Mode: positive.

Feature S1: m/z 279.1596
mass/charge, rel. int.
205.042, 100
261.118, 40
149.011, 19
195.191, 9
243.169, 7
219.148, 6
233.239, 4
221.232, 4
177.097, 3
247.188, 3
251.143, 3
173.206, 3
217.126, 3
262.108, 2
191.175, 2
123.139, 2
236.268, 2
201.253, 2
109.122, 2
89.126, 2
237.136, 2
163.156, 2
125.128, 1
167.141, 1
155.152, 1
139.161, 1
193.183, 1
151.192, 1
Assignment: Ion formula C16H23O4+; adduct and structure open. This scan alone may not settle the call. Much of the strong signal is not assigned to this ion. It comes off at 3.6 min.

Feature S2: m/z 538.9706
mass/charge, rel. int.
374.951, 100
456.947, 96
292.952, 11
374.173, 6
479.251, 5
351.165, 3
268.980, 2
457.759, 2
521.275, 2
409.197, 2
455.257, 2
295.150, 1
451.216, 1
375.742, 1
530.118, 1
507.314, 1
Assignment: Reads as inorganic or metal-containing ion. This scan alone may not settle the call. Confidence 0.78. It comes off at 2.8 min.

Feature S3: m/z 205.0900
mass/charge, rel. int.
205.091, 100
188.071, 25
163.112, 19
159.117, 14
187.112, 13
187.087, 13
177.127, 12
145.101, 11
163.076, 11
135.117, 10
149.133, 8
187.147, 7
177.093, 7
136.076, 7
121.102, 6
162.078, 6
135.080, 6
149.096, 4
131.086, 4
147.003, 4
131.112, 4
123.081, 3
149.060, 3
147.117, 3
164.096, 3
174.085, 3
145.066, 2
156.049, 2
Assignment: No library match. No confident formula. It comes off at 3.4 min.

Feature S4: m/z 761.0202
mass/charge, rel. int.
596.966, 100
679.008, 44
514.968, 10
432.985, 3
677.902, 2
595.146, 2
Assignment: Likely salt cluster ion: C18H27O18Na10+. This scan alone may not settle the call. Confidence 0.84. It comes off at 2.7 min.

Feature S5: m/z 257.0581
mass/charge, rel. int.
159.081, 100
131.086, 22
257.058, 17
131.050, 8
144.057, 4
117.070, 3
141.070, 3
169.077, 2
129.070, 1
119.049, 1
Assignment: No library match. Tentative formulas, best first: C11H14O5P+ (95% of fragment height); C12H14ClO4+ (95% of fragment height). Precursor loses H3PO4 to 159.081. Low-mass fragments fit 131.086 C10H11+. It comes off at 2.9 min.

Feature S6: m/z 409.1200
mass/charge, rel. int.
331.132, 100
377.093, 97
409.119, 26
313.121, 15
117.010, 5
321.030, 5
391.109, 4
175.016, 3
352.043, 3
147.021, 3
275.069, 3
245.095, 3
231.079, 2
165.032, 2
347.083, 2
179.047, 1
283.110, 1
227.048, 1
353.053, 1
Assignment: Reads as metal adduct ion. Confidence 0.80. It comes off at 4.2 min.

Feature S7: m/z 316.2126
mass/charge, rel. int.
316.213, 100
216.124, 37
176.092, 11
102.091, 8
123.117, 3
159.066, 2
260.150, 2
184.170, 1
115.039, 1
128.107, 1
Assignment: [M+H]+ of C16H29NO5; best candidate, uncertain: COC(=O)CCC(=O)OCCN1C(C)(C)CC(O)CC1(C)C. Confidence 0.64. It comes off at 3.1 min.
Structure candidates for C16H29NO5 [M+H]+, most likely first: COC(=O)CCC(=O)OCCN1C(C)(C)CC(O)CC1(C)C: 64%; C=C(CC(=O)OC)OOCCN1C(C)(C)CC(O)CC1(C)C: 6%; COC(=O)CCC(=O)OCCN1C(C)(C)CCC(O)C1(C)C: 3%; something else: 27%
Fragment ions: 102.091: C5H12NO+; 123.117: C9H15+ loss of C7H15NO5; 159.066: C7H11O4+ loss of C9H19NO; 176.092: C7H14NO4+ loss of C9H16O; 216.124: C10H18NO4+ loss of C6H12O; 260.150: C12H22NO5+ loss of C4H8; 316.213: precursor

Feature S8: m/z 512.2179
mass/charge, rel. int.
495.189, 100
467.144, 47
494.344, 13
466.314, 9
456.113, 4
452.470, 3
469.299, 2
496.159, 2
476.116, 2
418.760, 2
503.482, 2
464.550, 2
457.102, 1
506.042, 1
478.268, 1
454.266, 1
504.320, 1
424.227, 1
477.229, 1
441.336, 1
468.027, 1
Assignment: Ion formula probably C25H31ClN7O3+. It comes off at 4.5 min.

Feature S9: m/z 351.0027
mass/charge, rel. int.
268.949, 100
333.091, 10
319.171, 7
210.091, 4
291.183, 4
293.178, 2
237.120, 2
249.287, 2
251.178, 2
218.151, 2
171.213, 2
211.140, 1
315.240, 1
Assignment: Likely salt cluster ion: C8H12O8Na5+. This scan alone may not settle the call. Confidence 0.95. It comes off at 2.8 min.

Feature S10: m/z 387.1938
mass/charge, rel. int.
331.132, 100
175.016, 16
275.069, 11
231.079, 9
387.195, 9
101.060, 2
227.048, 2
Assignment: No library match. Tentative formulas, best first: C19H32O6P+ (100% of fragment height); C24H28NaO3+ (100% of fragment height). The first would be C19H31O6P as [M+H]+. Under C19H32O6P+: main product ions: 331.132 C15H24O6P+, 275.069 C11H16O6P+, 231.079 C10H16O4P+, 175.016 C6H8O4P+. Precursor loses C4H8 to 331.132. It comes off at 3.9 min.

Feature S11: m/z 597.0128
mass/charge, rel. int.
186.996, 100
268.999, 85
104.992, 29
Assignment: Likely salt cluster ion: C14H21O14Na8+. Confidence 0.94. It comes off at 2.7 min.

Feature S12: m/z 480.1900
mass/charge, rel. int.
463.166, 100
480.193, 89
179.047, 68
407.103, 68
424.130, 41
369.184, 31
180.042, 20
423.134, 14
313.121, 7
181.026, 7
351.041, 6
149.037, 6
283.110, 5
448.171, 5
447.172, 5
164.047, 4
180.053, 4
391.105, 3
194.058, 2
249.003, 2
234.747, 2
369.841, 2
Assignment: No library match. No confident formula. It comes off at 4.3 min.

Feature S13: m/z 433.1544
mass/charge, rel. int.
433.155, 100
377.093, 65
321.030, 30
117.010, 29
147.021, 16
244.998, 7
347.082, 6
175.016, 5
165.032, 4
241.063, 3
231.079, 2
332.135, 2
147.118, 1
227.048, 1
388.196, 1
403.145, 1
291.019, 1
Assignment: Ion formula probably C19H31O7P2+. Confidence 0.54. It comes off at 4.3 min.
Structure candidates for C19H30O7P2 [M+H]+, most likely first: CC(C)(C)c1ccc(OP2(=O)OCC3(COP(=O)(O)C3)CO2)c(C(C)(C)C)c1 (in silico): 16%; something else: 84%
Fragment ions: 147.021: C5H8O3P+; 165.032: C5H10O4P+; 175.016: C6H8O4P+; 244.998: C5H11O7P2+ loss of C14H20; 321.030: C11H15O7P2+ loss of C8H16; 347.082: C14H21O6P2+ loss of C5H10O; 377.093: C15H23O7P2+ loss of C4H8; 433.155: precursor

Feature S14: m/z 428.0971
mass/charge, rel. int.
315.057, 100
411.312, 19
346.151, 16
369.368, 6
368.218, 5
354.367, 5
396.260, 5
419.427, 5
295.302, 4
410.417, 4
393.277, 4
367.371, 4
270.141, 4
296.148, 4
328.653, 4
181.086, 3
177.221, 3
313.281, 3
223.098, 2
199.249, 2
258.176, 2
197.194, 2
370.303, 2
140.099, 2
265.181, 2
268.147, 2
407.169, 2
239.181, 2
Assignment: Ion formula probably C21H23BrN3O2+. This scan alone may not settle the call. It comes off at 2.5 min.

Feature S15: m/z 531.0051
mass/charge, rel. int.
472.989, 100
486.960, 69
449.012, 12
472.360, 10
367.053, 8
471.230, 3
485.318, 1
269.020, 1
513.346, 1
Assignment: Reads as inorganic or metal-containing ion. This scan alone may not settle the call. Confidence 0.78. It comes off at 2.7 min.

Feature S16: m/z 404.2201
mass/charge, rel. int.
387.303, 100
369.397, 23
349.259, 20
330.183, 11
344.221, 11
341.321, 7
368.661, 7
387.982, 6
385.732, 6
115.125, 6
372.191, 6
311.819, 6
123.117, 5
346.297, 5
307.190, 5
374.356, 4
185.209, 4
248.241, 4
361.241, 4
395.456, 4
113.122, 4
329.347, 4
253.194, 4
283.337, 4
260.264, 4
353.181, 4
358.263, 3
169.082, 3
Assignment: Ion formula probably C22H26N7O+. This scan alone may not settle the call. Much of the strong signal is not assigned to this ion. It comes off at 4.6 min.

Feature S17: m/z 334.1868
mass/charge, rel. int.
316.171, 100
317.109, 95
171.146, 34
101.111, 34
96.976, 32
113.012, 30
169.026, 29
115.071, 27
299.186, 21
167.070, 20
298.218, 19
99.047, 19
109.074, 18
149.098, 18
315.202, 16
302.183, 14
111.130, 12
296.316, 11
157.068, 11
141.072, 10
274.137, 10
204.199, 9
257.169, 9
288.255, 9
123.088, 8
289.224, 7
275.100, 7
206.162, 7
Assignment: Ion formula C15H28NO7+; adduct and structure open. This scan alone may not settle the call. Much of the strong signal is not assigned to this ion. It comes off at 3.4 min.

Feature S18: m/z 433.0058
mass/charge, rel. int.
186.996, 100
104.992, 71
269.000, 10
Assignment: Likely salt cluster ion: C10H15O10Na6+. Confidence 0.87. It comes off at 2.6 min.

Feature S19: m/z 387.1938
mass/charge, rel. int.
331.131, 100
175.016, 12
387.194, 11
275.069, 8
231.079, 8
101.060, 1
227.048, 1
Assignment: Ion formula probably C22H23N6O+. This ion alone may not settle the call. Confidence 0.55. It comes off at 4.5 min.
Fragment ions: 331.131: C18H15N6O+ loss of C4H8; 387.194: precursor

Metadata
Mass spectrometer: LTQ Velos ETD
Method: LC-MS/MS lipidomics, positive mode
Run type: pooled QC
Title: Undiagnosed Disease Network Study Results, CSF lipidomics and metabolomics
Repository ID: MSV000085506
